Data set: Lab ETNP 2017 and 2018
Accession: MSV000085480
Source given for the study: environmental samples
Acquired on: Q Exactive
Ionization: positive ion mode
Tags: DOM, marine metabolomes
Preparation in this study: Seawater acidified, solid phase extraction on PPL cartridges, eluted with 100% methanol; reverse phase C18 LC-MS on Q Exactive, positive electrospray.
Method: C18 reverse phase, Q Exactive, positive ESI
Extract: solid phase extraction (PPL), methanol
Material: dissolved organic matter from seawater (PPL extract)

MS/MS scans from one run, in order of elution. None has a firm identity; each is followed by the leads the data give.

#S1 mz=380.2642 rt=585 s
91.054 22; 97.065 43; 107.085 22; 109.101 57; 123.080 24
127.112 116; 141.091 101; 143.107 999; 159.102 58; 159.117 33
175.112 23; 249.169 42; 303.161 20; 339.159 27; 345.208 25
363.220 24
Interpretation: Best ion formula, uncertain: C18H38NO7+.
Fragment ions: 249.169 = C12H25O5+ (C6H13NO2 lost); 159.102 = C8H15O3+; 143.107 = C8H15O2+; 141.091 = C8H13O2+; 127.112 = C8H15O+; 109.101 = C8H13+; 97.065 = C6H9O+

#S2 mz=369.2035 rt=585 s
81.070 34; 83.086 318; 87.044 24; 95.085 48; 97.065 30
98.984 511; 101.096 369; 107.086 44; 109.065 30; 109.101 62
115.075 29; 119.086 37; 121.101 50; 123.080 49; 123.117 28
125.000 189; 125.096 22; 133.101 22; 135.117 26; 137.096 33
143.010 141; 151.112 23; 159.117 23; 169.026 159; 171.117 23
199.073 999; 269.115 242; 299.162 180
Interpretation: Low-mass fragments fit 109.101 C8H13+, 101.096 C6H13O+, 83.086 C6H11+. Formula candidates: C16H34O7P+ (score 0.30, explains 100%); C21H30NaO4+ (score 0.13, explains 100%). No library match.

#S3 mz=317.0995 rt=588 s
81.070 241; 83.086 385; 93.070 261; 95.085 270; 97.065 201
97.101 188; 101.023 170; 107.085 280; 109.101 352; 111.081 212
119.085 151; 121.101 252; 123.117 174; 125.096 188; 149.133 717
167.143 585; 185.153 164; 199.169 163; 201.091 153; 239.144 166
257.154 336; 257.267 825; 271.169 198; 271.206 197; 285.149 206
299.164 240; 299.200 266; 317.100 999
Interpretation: Low-mass fragments fit 149.133 C11H17+, 125.096 C8H13O+, 123.117 C9H15+, 121.101 C9H13+, 119.085 C9H11+, 111.081 C7H11O+, 109.101 C8H13+, 107.085 C8H11+, 101.023 C4H5O3+, 97.101 C7H13+, 97.065 C6H9O+, 95.085 C7H11+, 93.070 C7H9+, 83.086 C6H11+, 81.070 C6H9+. Formula: undetermined. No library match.

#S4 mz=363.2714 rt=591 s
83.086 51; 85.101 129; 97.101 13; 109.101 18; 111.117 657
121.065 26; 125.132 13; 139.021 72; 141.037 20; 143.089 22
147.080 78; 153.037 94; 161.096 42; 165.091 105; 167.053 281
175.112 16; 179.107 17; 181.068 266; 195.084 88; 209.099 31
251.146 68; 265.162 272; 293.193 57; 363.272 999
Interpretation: Best ion formula, uncertain: C23H39OS+.
Fragment ions: 363.272 = C23H39OS+ precursor; 293.193 = C18H29OS+ (C5H10 lost); 265.162 = C16H25OS+ (C7H14 lost); 251.146 = C15H23OS+ (C8H16 lost); 209.099 = C12H17OS+ (C11H22 lost); 195.084 = C11H15OS+ (C12H24 lost); 181.068 = C10H13OS+ (C13H26 lost); 167.053 = C9H11OS+ (C14H28 lost); 161.096 = C11H13O+; 153.037 = C8H9OS+; 147.080 = C10H11O+; 139.021 = C7H7OS+; 121.065 = C8H9O+; 111.117 = C8H15+; 85.101 = C6H13+; 83.086 = C6H11+

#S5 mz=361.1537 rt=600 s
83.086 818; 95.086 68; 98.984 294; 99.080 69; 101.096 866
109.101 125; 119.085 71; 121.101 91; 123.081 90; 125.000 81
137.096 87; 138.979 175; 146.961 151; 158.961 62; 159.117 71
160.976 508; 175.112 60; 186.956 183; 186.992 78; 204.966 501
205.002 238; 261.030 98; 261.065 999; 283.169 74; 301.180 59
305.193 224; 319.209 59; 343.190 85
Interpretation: Low-mass fragments fit 159.117 C12H15+, 137.096 C9H13O+, 123.081 C8H11O+, 121.101 C9H13+, 119.085 C9H11+, 109.101 C8H13+, 101.096 C6H13O+, 99.080 C6H11O+, 95.086 C7H11+, 83.086 C6H11+. Formula candidates: C13H31O7P2+ (score 0.15, explains 82%). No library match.

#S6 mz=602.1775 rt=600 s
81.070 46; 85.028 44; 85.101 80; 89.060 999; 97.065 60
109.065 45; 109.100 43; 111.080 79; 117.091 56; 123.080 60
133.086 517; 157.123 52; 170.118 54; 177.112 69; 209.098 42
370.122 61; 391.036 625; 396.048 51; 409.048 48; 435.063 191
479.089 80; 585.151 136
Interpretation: Mass differences fit NH3 to 585.151. Low-mass fragments fit 170.118 C9H16NO2+, 157.123 C9H17O2+, 133.086 C6H13O3+, 123.080 C8H11O+, 117.091 C6H13O2+, 111.080 C7H11O+, 97.065 C6H9O+, 89.060 C4H9O2+, 85.101 C6H13+. Formula: undetermined. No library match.

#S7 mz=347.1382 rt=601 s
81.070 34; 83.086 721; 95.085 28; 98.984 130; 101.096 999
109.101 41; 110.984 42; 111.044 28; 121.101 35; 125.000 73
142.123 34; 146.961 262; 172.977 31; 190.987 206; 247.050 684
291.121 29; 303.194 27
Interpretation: Formula candidates: C12H29O7P2+ (score 0.69, explains 83%). If right, neutral C12H28O7P2, [M+H]+. Under C12H29O7P2+: main product ions: 247.050 C6H17O6P2+, 190.987 C2H9O6P2+, 125.000 C2H6O4P+, 110.984 CH4O4P+, 109.101 C8H13+, 101.096 C6H13O+, 98.984 H4O4P+, 83.086 C6H11+. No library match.

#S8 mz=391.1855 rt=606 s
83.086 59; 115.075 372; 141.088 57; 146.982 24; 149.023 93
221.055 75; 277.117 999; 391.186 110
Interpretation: Formula candidates: C16H33NaO7P+ (score 0.55, explains 100%). If right, neutral C16H33O7P, [M+Na]+. Under C16H33NaO7P+: main product ions: 277.117 C10H23NaO5P+, 221.055 C6H15NaO5P+, 149.023 C8H5O3+, 141.088 C6H14NaO2+, 115.075 C6H11O2+, 83.086 C6H11+. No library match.
